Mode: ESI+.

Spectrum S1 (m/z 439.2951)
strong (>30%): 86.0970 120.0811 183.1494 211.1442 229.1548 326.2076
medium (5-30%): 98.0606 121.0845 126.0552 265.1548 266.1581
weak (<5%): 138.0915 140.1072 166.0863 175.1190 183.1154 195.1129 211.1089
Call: Low-mass fragments fit 126.0552 C6H8NO2+, 120.0811 C8H10N+, 98.0606 C5H8NO+, 86.0970 C5H12N+. Commonly read as 120.0811 (phenylalanine immonium), 86.0970 (leucine or isoleucine immonium), though other structures fit. Retention time: 190 s.

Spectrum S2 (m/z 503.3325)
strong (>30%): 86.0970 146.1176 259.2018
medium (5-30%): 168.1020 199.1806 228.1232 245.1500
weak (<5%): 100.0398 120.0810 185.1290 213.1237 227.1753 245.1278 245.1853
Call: Formula candidates: C25H47N2O8+, score 0.57. Assuming C25H47N2O8+: assigned ions: 259.2018 C13H27N2O3+, 245.1500 C11H21N2O4+, 228.1232 C11H18NO4+, 199.1806 C11H23N2O+, 168.1020 C9H14NO2+, 146.1176 C7H16NO2+, 100.0398 C4H6NO2+, 86.0970 C5H12N+. Retention time: 212 s.

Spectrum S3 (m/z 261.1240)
strong (>30%): 120.0810 [C8H10N+ loss of C6H7NO3] 261.1234 [precursor]
medium (5-30%): 86.0606 [C4H8NO+ loss of C10H9NO2] 114.0553 [C5H8NO2+ loss of C9H9NO] 170.0688 233.1285 [C13H17N2O2+ loss of CO]
weak (<5%): 86.0969 103.0545 131.0493 170.0963 187.1230 215.1179
Call: [M+H]+ of C14H16N2O3; probably cyclo(-L-Phe-D-6-Hyp), O=C1C(Cc2ccccc2)N=C(O)C2(O)CCCN12 or a near isomer. Likely class: Carboxylic acids and derivatives. (p = 0.73). Retention time: 186 s.
Ranked candidates for C14H16N2O3 [M+H]+: cyclo(Phe-4-Hyp), O=C1C(Cc2ccccc2)N=C(O)C2CC(O)CN12: 0.30; cyclo(-L-Phe-D-6-Hyp), O=C1C(Cc2ccccc2)N=C(O)C2(O)CCCN12: 0.22; O=C1NC(Cc2ccccc2)C(=O)N2CCC(O)C12: 0.08; 3S-hydroxylcyclo(S-Pro-S-Phe), O=C1NC(Cc2ccccc2)C(=O)N2C(O)CCC12: 0.06; other: 0.34

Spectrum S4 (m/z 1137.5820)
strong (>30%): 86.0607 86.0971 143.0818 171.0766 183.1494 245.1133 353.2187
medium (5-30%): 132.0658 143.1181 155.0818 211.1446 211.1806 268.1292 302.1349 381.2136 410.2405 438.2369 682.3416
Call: Low-mass fragments fit 171.0766 C7H11N2O3+, 155.0818 C7H11N2O2+, 143.1181 C7H15N2O+, 143.0818 C6H11N2O2+, 132.0658 C5H10NO3+, 86.0971 C5H12N+, 86.0607 C4H8NO+. Commonly read as 86.0971 (leucine or isoleucine immonium), though other structures fit. Retention time: 199 s.

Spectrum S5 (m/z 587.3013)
strong (>30%): 86.0607 [C4H8NO+] 86.0971 [C5H12N+] 261.1447 [C11H21N2O5+] 431.2141 [C18H31N4O8+ loss of C7H12N2O2]
medium (5-30%): 120.0811 [C8H10N+] 127.0869 [C6H11N2O+] 129.1025 [C6H13N2O+] 143.0817 [C6H11N2O2+] 146.1177 [C7H16NO2+] 171.0765 [C7H11N2O3+] 201.1235 [C9H17N2O3+] 215.1391 [C10H19N2O3+] 240.1343 [C11H18N3O3+] 258.1452 [C11H20N3O4+] 286.1038 [C11H16N3O6+] 286.1395 [C12H20N3O5+] 318.1676 [C13H24N3O6+] 472.2199
Call: Likely formula C25H42N6O10 ([M+H]+, ion C25H43N6O10+). (p = 0.75). Retention time: 185 s.

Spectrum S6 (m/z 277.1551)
strong (>30%): 120.0811 [C8H10N+ loss of C7H11NO3] 180.1021 [C10H14NO2+ loss of C5H7NO] 231.1130 [C13H15N2O2+ loss of C2H6O] 277.1550 [precursor]
medium (5-30%): 86.0971 [C5H12N+ loss of C10H9NO3] 107.0496 [C7H7O+ loss of C8H14N2O2] 130.0865 [C6H12NO2+ loss of C9H9NO] 136.0760 [C8H10NO+ loss of C7H11NO2] 203.1181 [C12H15N2O+ loss of C3H6O2] 249.1235 [C13H17N2O3+ loss of C2H4]
weak (<5%): 84.0814 110.0717 132.1022 171.1130 [C8H15N2O2+ loss of C7H6O] 204.1373 217.1338 [C13H17N2O+ loss of C2H4O2] 249.1602 [C14H21N2O2+ loss of CO] 260.1404
Call: Best ion formula, uncertain: C15H21N2O3+. (p = 0.68). Retention time: 194 s.

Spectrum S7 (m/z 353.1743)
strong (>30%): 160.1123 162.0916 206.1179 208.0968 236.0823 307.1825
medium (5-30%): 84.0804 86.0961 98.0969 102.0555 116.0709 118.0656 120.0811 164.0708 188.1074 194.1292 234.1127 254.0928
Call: Reads as calcium adduct ion (CaC14H30N2O4Na+). (p = 0.52). Retention time: 213 s.

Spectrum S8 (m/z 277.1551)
strong (>30%): 120.0811 [C8H10N+ loss of C7H11NO3] 180.1021 [C10H14NO2+ loss of C5H7NO] 277.1551 [precursor]
medium (5-30%): 86.0971 [C5H12N+ loss of C10H9NO3] 130.0865 [C6H12NO2+ loss of C9H9NO] 146.0966 [C10H12N+ loss of C5H9NO3] 160.1122 [C11H14N+ loss of C4H7NO3] 217.1339 [C13H17N2O+ loss of C2H4O2] 231.1493 [C14H19N2O+ loss of CH2O2]
weak (<5%): 84.0814 121.0652 136.0759 [C8H10NO+ loss of C7H11NO2] 163.0755 192.1019 [C11H14NO2+ loss of C4H7NO] 206.1180 214.1228 231.1142 259.1436
Call: [M+H]+ of C15H20N2O3; a weak lead is COC(=O)C(Cc1ccccc1)NC(=O)C1CCCN1 or something close to it. Likely class: Carboxylic acids and derivatives. (p = 0.65). Retention time: 183 s.
Ranked candidates for C15H20N2O3 [M+H]+: COC(=O)C(Cc1ccccc1)NC(=O)C1CCCN1: 0.65; other: 0.35

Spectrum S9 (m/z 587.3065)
strong (>30%): 86.0607 [C4H8NO+] 86.0970 [C5H12N+] 261.1447 [C11H21N2O5+] 431.2141 [C18H31N4O8+ loss of C7H12N2O2]
medium (5-30%): 84.0814 [C5H10N+] 120.0811 [C8H10N+] 127.0868 [C6H11N2O+] 129.1025 [C6H13N2O+] 143.0817 [C6H11N2O2+] 146.1177 [C7H16NO2+] 155.0816 [C7H11N2O2+] 171.0766 [C7H11N2O3+] 201.1235 [C9H17N2O3+] 215.1393 [C10H19N2O3+] 286.1037 [C11H16N3O6+] 286.1395 [C12H20N3O5+] 318.1685 472.2195
Call: Likely formula C25H42N6O10 ([M+H]+, ion C25H43N6O10+). (p = 0.75). Retention time: 184 s.

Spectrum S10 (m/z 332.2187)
strong (>30%): 86.0970 [C5H12N+] 173.1286 [C8H17N2O2+ loss of C7H13NO3]
medium (5-30%): 87.0559 [C3H7N2O+] 128.1073 [C7H14NO+] 201.1235 [C9H17N2O3+ loss of C6H13NO2]
weak (<5%): 105.0663 132.1021 [C6H14NO2+] 146.1175 159.1130 245.1861
Call: [M+H]+ of C15H29N3O5; a weak lead is Ser-Ile-Leu, CCC(C)C(NC(=O)C(N)CO)C(=O)NC(CC(C)C)C(=O)O or something close to it. Likely class: Carboxylic acids and derivatives. (p = 0.51). Retention time: 199 s.
Ranked candidates for C15H29N3O5 [M+H]+: Ser-Ile-Ile, CCC(C)C(NC(=O)C(NC(=O)C(N)CO)C(C)CC)C(=O)O: 0.16; Ser-Ile-Leu, CCC(C)C(NC(=O)C(N)CO)C(=O)NC(CC(C)C)C(=O)O: 0.10; Ser-Leu-Leu, CC(C)CC(NC(=O)C(CC(C)C)NC(=O)C(N)CO)C(=O)O: 0.04; Ser-Leu-Ile, CCC(C)C(NC(=O)C(CC(C)C)NC(=O)C(N)CO)C(=O)O: 0.04; other: 0.66

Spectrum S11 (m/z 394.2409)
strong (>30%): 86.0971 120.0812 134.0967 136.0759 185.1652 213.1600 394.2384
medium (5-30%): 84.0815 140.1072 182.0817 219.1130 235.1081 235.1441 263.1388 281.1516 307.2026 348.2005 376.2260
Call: Neutral losses: C2H6O to 348.2005. Low-mass fragments fit 140.1072 C8H14NO+, 136.0759 C8H10NO+, 134.0967 C9H12N+, 120.0812 C8H10N+, 86.0971 C5H12N+, 84.0815 C5H10N+. Commonly read as 136.0759 (tyrosine immonium), 120.0812 (phenylalanine immonium), 86.0971 (leucine or isoleucine immonium), though other structures fit. Retention time: 205 s.

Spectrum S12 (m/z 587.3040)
strong (>30%): 86.0607 [C4H8NO+] 86.0971 [C5H12N+] 261.1448 [C11H21N2O5+] 431.2141 [C18H31N4O8+ loss of C7H12N2O2]
medium (5-30%): 116.0710 [C5H10NO2+] 120.0811 [C8H10N+] 127.0869 [C6H11N2O+] 129.1025 [C6H13N2O+] 143.0817 [C6H11N2O2+] 146.1177 [C7H16NO2+] 171.0766 [C7H11N2O3+] 201.1235 [C9H17N2O3+] 215.1393 [C10H19N2O3+] 258.1451 [C11H20N3O4+] 286.1037 [C11H16N3O6+] 286.1393 318.1672 [C13H24N3O6+] 472.2224
Call: Likely formula C25H42N6O10 ([M+H]+, ion C25H43N6O10+). (p = 0.75). Retention time: 185 s.

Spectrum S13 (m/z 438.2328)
strong (>30%): 120.0560 [C6H6N3+] 121.0400 [C6H5N2O+] 245.1287 [C14H17N2O2+ loss of C6H15N3O4] 252.1345 [C12H18N3O3+ loss of C8H14N2O3] 279.1455 [C13H19N4O3+ loss of C7H13NO3] 290.1138 [C14H16N3O4+ loss of C6H16N2O2] 438.2344 [precursor]
medium (5-30%): 86.0971 [C5H12N+] 110.0718 [C5H8N3+] 120.0811 [C8H10N+] 146.0814 [C6H12NO3+] 148.0507 [C7H6N3O+] 233.1400 [C12H17N4O+] 234.1242 [C12H16N3O2+] 235.1557 [C12H19N4O+] 244.1086 [C13H14N3O2+ loss of C7H18N2O4] 293.1581 392.2285 [C19H30N5O4+ loss of CH2O2]
Call: Likely formula C20H31N5O6 ([M+H]+, ion C20H32N5O6+). (p = 0.80). Retention time: 207 s.

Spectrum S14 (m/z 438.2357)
strong (>30%): 120.0560 [C6H6N3+] 121.0400 [C6H5N2O+] 252.1344 [C12H18N3O3+ loss of C8H14N2O3] 279.1454 [C13H19N4O3+ loss of C7H13NO3] 438.2346 [precursor]
medium (5-30%): 86.0971 [C5H12N+] 110.0718 [C5H8N3+] 120.0810 [C8H10N+] 146.0813 [C6H12NO3+] 148.0507 [C7H6N3O+] 233.1399 235.1555 [C12H19N4O+] 244.1084 [C13H14N3O2+ loss of C7H18N2O4] 245.1281 [C14H17N2O2+ loss of C6H15N3O4] 281.1610 [C13H21N4O3+ loss of C7H11NO3] 290.1137 [C14H16N3O4+ loss of C6H16N2O2] 293.1577 392.2289 [C19H30N5O4+ loss of CH2O2]
Call: Likely formula C20H31N5O6 ([M+H]+, ion C20H32N5O6+). (p = 0.80). Retention time: 206 s.

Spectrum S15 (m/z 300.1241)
strong (>30%): 145.0497 [C6H9O4+ loss of C11H9N] 300.1234 [precursor]
medium (5-30%): 85.0291 [C4H5O2+] 95.0133 [C5H3O2+] 99.0446 [C5H7O2+] 113.0238 [C5H5O3+ loss of C12H13NO] 127.0393 [C6H7O3+ loss of C11H11NO] 156.0810 [C11H10N+ loss of C6H8O4] 283.1736
weak (<5%): 84.0815 86.0971 [C5H12N+] 98.0970 117.0551 168.1020 169.1056 170.0971 237.1679 240.1789
Call: Best ion formula, uncertain: C17H18NO4+. A better scan would help confirm this. (p = 0.60). Retention time: 204 s.

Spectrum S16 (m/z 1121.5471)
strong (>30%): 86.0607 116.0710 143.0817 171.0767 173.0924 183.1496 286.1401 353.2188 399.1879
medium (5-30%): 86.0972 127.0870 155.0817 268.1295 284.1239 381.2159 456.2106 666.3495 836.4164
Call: Low-mass fragments fit 173.0924 C7H13N2O3+, 171.0767 C7H11N2O3+, 155.0817 C7H11N2O2+, 143.0817 C6H11N2O2+, 127.0870 C6H11N2O+, 116.0710 C5H10NO2+, 86.0972 C5H12N+, 86.0607 C4H8NO+. Commonly read as 86.0972 (leucine or isoleucine immonium), though other structures fit. Retention time: 198 s.

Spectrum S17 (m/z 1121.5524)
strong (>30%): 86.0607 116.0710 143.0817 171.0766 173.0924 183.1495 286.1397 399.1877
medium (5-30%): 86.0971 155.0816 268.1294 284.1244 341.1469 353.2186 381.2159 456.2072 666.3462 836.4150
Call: Low-mass fragments fit 173.0924 C7H13N2O3+, 171.0766 C7H11N2O3+, 155.0816 C7H11N2O2+, 143.0817 C6H11N2O2+, 116.0710 C5H10NO2+, 86.0971 C5H12N+, 86.0607 C4H8NO+. Commonly read as 86.0971 (leucine or isoleucine immonium), though other structures fit. Retention time: 197 s.

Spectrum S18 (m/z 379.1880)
strong (>30%): 333.1812 [C18H25N2O4+ loss of CH2O2]
medium (5-30%): 86.0971 [C5H12N+] 185.0600 [C12H9O2+ loss of C7H18N2O4] 202.0863 [C12H12NO2+ loss of C7H15NO4] 287.1757 [C17H23N2O2+ loss of C2H4O4] 316.1545 [C18H22NO4+ loss of CH5NO2] 379.1862 [precursor]
weak (<5%): 132.1021 [C6H14NO2+] 157.0649 161.0597 184.0760 [C12H10NO+ loss of C7H17NO5] 203.0703 231.1136 233.1290 248.0915 260.0919 277.1187 361.1774 [C19H25N2O5+ loss of H2O]
Call: Likely formula C19H26N2O6 ([M+H]+, ion C19H27N2O6+). (p = 0.77). Retention time: 194 s.

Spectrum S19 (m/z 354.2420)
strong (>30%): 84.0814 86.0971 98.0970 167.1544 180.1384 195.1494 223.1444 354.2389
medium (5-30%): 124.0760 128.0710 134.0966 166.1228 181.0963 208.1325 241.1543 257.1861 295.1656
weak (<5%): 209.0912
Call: Low-mass fragments fit 167.1544 C10H19N2+, 134.0966 C9H12N+, 128.0710 C6H10NO2+, 124.0760 C7H10NO+, 98.0970 C6H12N+, 86.0971 C5H12N+, 84.0814 C5H10N+. Commonly read as 86.0971 (leucine or isoleucine immonium), 84.0814 (lysine or pipecolate immonium), though other structures fit. Retention time: 191 s.

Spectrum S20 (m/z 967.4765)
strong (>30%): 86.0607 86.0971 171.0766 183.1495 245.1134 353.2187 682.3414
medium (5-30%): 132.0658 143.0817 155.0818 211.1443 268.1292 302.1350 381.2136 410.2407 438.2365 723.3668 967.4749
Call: Low-mass fragments fit 171.0766 C7H11N2O3+, 155.0818 C7H11N2O2+, 143.0817 C6H11N2O2+, 132.0658 C5H10NO3+, 86.0971 C5H12N+, 86.0607 C4H8NO+. Commonly read as 86.0971 (leucine or isoleucine immonium), though other structures fit. Retention time: 192 s.

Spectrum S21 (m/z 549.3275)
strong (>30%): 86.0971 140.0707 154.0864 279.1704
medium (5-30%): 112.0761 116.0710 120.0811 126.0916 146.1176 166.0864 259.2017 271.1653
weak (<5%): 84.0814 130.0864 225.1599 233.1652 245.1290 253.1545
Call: Low-mass fragments fit 140.0707 C7H10NO2+, 126.0916 C7H12NO+, 120.0811 C8H10N+, 116.0710 C5H10NO2+, 112.0761 C6H10NO+, 86.0971 C5H12N+. Commonly read as 86.0971 (leucine or isoleucine immonium), though other structures fit. Retention time: 210 s.

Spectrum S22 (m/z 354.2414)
strong (>30%): 84.0815 [C5H10N+] 124.0760 [C7H10NO+] 167.1545 [C10H19N2+ loss of C8H13NO4] 195.1494 [C11H19N2O+ loss of C7H13NO3] 223.1443 [C12H19N2O2+ loss of C6H13NO2] 354.2402 [precursor]
medium (5-30%): 86.0971 [C5H12N+] 96.0813 [C6H10N+] 98.0969 [C6H12N+] 112.1125 [C7H14N+] 178.1226 [C11H16NO+ loss of C7H16N2O3] 209.1650 [C12H21N2O+ loss of C6H11NO3] 213.1235 [C10H17N2O3+ loss of C8H15NO] 241.1548 [C12H21N2O3+ loss of C6H11NO] 255.1701 [C13H23N2O3+ loss of C5H9NO] 257.1861 [C13H25N2O3+ loss of C5H7NO] 308.2322 337.2128 [C18H29N2O4+ loss of NH3]
Call: Best ion formula, uncertain: C18H32N3O4+. (p = 0.78). Retention time: 201 s.

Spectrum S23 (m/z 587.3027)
strong (>30%): 86.0607 [C4H8NO+] 86.0971 [C5H12N+] 127.0869 [C6H11N2O+] 171.0766 [C7H11N2O3+] 261.1447 [C11H21N2O5+] 431.2141 [C18H31N4O8+ loss of C7H12N2O2] 472.2197
medium (5-30%): 84.0814 [C5H10N+] 120.0811 [C8H10N+] 129.1025 [C6H13N2O+] 143.0817 [C6H11N2O2+] 143.1181 [C7H15N2O+] 146.1177 [C7H16NO2+] 155.0817 [C7H11N2O2+] 201.1237 [C9H17N2O3+] 211.1806 [C12H23N2O+] 286.1040 [C11H16N3O6+] 444.2248
Call: Likely formula C25H42N6O10 ([M+H]+, ion C25H43N6O10+). (p = 0.75). Retention time: 183 s.

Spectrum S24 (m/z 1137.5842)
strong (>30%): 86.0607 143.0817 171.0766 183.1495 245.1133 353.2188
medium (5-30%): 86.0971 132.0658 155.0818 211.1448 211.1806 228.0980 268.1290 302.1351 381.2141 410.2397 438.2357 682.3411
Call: Low-mass fragments fit 171.0766 C7H11N2O3+, 155.0818 C7H11N2O2+, 143.0817 C6H11N2O2+, 132.0658 C5H10NO3+, 86.0971 C5H12N+, 86.0607 C4H8NO+. Commonly read as 86.0971 (leucine or isoleucine immonium), though other structures fit. Retention time: 200 s.

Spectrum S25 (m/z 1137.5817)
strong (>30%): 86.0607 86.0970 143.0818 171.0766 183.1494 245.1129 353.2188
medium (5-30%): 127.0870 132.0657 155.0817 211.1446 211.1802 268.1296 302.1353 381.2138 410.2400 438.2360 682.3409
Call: Low-mass fragments fit 171.0766 C7H11N2O3+, 155.0817 C7H11N2O2+, 143.0818 C6H11N2O2+, 132.0657 C5H10NO3+, 127.0870 C6H11N2O+, 86.0970 C5H12N+, 86.0607 C4H8NO+. Commonly read as 86.0970 (leucine or isoleucine immonium), though other structures fit. Retention time: 203 s.

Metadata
Sample origin: Alteromonas
MS platform: Q Exactive
Extract: PPL SPE, acidified to pH 2
Medium: iron-supplemented medium
Genotype: wild type
Title: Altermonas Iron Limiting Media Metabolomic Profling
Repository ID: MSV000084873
